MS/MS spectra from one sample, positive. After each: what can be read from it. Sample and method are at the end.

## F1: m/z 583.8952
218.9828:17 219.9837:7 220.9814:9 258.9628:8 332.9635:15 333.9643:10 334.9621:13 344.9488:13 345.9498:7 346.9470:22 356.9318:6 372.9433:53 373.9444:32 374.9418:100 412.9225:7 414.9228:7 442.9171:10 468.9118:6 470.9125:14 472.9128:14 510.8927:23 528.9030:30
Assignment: Likely inorganic or metal-containing ion. Estimated probability 0.80. Eluted at 1.4 min.

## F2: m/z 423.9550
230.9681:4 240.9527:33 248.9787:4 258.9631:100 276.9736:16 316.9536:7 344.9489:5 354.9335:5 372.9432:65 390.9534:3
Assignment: Likely inorganic or metal-containing ion. Estimated probability 0.80. Eluted at 1.4 min.

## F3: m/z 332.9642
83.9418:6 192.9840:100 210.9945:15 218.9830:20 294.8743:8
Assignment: Likely inorganic or metal-containing ion. Estimated probability 0.80. Eluted at 1.4 min.

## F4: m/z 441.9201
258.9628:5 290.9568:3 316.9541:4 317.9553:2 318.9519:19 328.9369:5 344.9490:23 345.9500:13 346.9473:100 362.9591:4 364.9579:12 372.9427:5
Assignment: Likely inorganic or metal-containing ion. Estimated probability 0.80. Eluted at 1.4 min.

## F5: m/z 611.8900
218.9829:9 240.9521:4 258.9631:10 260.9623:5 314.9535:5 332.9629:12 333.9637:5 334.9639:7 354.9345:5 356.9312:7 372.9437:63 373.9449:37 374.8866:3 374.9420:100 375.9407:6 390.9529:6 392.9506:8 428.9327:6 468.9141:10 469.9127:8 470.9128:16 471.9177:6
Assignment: Likely inorganic or metal-containing ion. Estimated probability 0.80. Eluted at 1.4 min.

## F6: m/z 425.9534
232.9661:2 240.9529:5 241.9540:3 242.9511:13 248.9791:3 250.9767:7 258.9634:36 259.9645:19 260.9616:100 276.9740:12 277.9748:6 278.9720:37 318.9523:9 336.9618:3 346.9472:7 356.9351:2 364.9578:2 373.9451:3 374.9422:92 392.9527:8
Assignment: Likely inorganic or metal-containing ion. Estimated probability 0.80. Eluted at 1.5 min.

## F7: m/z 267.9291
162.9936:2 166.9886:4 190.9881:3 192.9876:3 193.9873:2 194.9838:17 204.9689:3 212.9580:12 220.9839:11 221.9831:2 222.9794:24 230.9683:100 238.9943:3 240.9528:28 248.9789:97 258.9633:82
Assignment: Likely inorganic or metal-containing ion. Estimated probability 0.80. Eluted at 1.5 min.

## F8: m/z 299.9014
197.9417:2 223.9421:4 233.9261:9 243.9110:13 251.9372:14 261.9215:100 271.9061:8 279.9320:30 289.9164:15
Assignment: Likely inorganic or metal-containing ion. Estimated probability 0.80. Eluted at 1.5 min.

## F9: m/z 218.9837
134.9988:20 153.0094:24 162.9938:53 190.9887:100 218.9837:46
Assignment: Probably not a sample metabolite as such: calcium adduct ion, CaC8H5NO4+. Estimated probability 0.87. Eluted at 1.5 min.

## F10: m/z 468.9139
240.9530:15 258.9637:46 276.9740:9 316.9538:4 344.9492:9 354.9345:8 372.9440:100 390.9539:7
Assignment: Likely inorganic or metal-containing ion. Estimated probability 0.80. Eluted at 1.5 min.

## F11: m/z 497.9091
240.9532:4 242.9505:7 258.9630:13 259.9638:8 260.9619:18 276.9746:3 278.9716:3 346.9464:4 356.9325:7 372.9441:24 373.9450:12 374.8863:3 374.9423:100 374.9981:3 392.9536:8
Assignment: Likely inorganic or metal-containing ion. Estimated probability 0.80. Eluted at 1.5 min.

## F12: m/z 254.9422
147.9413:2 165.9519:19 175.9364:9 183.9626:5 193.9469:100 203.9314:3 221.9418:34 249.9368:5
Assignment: Likely inorganic or metal-containing ion. Estimated probability 0.80. Eluted at 1.5 min.

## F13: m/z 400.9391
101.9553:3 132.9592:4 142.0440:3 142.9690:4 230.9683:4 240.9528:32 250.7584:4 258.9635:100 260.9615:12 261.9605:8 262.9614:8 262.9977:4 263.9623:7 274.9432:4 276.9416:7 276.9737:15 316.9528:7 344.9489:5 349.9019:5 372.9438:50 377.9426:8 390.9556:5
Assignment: Likely inorganic or metal-containing ion. Estimated probability 0.80. Eluted at 1.5 min.

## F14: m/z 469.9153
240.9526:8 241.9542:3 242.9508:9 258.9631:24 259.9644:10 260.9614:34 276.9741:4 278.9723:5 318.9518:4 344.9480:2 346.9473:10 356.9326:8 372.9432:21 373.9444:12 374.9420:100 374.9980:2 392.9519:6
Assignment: Likely inorganic or metal-containing ion. Estimated probability 0.80. Eluted at 1.5 min.

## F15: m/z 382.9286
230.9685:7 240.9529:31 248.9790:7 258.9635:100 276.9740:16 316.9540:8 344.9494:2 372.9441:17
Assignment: Likely inorganic or metal-containing ion. Estimated probability 0.80. Eluted at 1.5 min.

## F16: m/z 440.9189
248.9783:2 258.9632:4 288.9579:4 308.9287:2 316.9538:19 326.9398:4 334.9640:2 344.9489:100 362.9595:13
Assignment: Likely inorganic or metal-containing ion. Estimated probability 0.80. Eluted at 1.5 min.

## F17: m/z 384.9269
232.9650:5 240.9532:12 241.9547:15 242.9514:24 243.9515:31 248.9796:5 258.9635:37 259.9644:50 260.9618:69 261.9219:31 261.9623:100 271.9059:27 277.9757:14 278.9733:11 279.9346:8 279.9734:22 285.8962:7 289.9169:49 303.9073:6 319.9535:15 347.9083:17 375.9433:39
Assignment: Likely inorganic or metal-containing ion. Estimated probability 0.80. Eluted at 1.5 min.

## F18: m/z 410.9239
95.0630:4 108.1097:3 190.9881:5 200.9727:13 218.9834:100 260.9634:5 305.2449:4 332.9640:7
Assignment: Likely inorganic or metal-containing ion. Estimated probability 0.80. Eluted at 1.5 min.

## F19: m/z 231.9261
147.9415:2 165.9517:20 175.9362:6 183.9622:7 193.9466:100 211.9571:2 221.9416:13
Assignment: Likely inorganic or metal-containing ion. Estimated probability 0.80. Eluted at 1.5 min.

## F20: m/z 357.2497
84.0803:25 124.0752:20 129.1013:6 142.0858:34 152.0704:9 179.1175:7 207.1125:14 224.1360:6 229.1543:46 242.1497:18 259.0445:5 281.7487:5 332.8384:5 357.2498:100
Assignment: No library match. Ranked ion formulas (unconfirmed): C17H33N4O4+ (score 0.71, explains 73%). Top candidate: [M+H]+ of C17H32N4O4. Assuming C17H33N4O4+: assigned ions: 242.1497 C11H20N3O3+, 229.1543 C11H21N2O3+, 179.1175 C10H15N2O+, 152.0704 C8H10NO2+, 142.0858 C7H12NO2+, 129.1013 C6H13N2O+, 124.0752 C7H10NO+, 84.0803 C5H10N+. Eluted at 1.5 min.

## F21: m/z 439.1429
138.7053:3 173.5126:44 277.0887:61[C9H18NaO8+] 439.1417:100[C15H28NaO13+ precursor]
Assignment: Ion formula probably C15H28NaO13+. This scan alone may not settle the call. Estimated probability 0.82. Eluted at 1.6 min.
Structure candidates for C15H28O13 [M+Na]+, most likely first: OCC(O)COC1OC(CO)C(OC2OC(CO)C(O)C(O)C2O)C(O)C1O (0.10) | OCC(O)COC1OC(C(O)CO)C(O)C1OC1OC(CO)C(O)C(O)C1O (0.05) | 2-(D-glucopyranosyloxy)-3-hydroxypropyl D-galactopyranoside, OCC(COC1OC(CO)C(O)C(O)C1O)OC1OC(CO)C(O)C(O)C1O (0.04) | OCC(O)COC1OC(COC2OC(CO)C(O)C(O)C2O)C(O)C(O)C1O (0.03) | something else (0.78)

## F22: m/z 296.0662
86.0959:26[C5H12N+] 104.1064:100[C5H14NO+] 110.1870:3 124.7415:3 173.5035:18 200.4630:3
Assignment: Likely Glycero-3-phosphocholine, C[N+](C)(C)CCOP(=O)([O-])OCC(O)CO or a close isomer (C8H20NO6P, [M+K]+). Estimated probability 0.78. Eluted at 1.7 min.
Structure candidates for C8H20NO6P [M+K]+, most likely first: Glycero-3-phosphocholine, C[N+](C)(C)CCOP(=O)([O-])OCC(O)CO (0.30) | something else (0.70)

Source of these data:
Sample origin: Sorghum bicolor
Mass spectrometer: Orbitrap Fusion
Study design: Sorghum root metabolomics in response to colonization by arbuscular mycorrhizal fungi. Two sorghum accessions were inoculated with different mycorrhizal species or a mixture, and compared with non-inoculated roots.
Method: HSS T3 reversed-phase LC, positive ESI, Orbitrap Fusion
Strain: accession PI56
Material: root
Title: Sorghum Root Metabolomics
